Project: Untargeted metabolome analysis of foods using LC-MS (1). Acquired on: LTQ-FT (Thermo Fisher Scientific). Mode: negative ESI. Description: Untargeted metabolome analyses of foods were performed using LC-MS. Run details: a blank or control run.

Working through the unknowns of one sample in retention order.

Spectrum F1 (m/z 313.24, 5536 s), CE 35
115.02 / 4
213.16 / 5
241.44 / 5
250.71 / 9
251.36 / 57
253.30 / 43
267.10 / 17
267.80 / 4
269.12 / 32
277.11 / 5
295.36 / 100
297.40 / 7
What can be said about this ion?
Best ion formula, uncertain: C18H33O4-. The call may need more than this one scan.

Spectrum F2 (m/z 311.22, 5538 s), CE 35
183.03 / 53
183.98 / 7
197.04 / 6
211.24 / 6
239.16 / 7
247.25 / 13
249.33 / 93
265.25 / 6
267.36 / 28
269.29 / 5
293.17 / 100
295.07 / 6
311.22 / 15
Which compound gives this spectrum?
Best ion formula, uncertain: C18H31O4-. The call may need more than this one scan.

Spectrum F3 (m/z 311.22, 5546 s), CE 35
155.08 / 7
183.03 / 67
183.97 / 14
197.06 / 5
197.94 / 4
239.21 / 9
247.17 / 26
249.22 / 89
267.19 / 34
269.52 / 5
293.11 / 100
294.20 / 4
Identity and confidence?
Best ion formula, uncertain: C18H31O4-. The call may need more than this one scan. The spectrum may be mixed.

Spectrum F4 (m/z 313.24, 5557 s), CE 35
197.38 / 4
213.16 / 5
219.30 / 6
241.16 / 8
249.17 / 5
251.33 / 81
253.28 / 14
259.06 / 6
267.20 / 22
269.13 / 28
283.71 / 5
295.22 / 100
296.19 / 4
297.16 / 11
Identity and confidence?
Best ion formula, uncertain: C18H33O4-. The call may need more than this one scan.

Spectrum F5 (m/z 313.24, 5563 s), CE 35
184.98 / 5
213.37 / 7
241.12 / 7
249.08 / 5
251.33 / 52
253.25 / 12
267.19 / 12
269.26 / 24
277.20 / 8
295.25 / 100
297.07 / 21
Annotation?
Best ion formula, uncertain: C18H33O4-. The call may need more than this one scan.

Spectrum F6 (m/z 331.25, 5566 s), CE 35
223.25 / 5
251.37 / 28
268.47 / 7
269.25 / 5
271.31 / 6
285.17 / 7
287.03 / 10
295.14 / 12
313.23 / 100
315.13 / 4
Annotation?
Best ion formula, uncertain: C18H35O5-. The call may need more than this one scan.

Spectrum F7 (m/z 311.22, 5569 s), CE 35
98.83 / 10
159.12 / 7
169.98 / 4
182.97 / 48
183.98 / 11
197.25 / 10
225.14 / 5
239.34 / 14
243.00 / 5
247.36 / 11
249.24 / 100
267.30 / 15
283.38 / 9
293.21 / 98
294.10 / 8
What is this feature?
Best ion formula, uncertain: C18H31O4-. The call may need more than this one scan.

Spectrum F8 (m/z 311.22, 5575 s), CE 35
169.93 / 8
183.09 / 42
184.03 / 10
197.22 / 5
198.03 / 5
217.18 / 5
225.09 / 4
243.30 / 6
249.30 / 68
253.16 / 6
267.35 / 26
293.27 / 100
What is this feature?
Best ion formula, uncertain: C18H31O4-. The call may need more than this one scan.

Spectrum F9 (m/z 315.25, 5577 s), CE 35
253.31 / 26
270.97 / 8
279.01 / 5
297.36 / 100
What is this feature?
Best ion formula, uncertain: C18H35O4-. The call may need more than this one scan.

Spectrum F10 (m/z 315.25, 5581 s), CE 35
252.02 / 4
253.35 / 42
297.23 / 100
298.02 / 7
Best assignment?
Best ion formula, uncertain: C18H35O4-. The call may need more than this one scan.

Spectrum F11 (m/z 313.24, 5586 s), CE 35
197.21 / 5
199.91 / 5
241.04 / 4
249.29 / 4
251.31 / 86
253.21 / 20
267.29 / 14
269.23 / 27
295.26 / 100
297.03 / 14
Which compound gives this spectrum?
Best ion formula, uncertain: C18H33O4-. The call may need more than this one scan.

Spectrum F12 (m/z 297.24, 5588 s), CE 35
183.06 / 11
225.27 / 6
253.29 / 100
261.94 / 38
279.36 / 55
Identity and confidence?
Best ion formula, uncertain: C18H33O3-. The call may need more than this one scan.

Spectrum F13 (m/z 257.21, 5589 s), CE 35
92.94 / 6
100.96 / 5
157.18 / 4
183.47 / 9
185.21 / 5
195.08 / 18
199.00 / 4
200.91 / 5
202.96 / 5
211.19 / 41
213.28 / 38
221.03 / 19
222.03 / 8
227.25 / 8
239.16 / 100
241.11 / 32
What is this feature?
Best ion formula, uncertain: C15H29O3-. The call may need more than this one scan.

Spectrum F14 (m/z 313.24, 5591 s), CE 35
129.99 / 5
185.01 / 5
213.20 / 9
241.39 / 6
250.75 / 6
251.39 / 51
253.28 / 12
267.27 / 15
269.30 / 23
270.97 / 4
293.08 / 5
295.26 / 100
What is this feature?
Best ion formula, uncertain: C18H33O4-. The call may need more than this one scan.

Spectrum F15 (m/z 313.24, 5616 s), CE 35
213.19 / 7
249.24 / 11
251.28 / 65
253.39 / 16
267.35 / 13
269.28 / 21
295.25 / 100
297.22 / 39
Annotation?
Best ion formula, uncertain: C18H33O4-. The call may need more than this one scan.
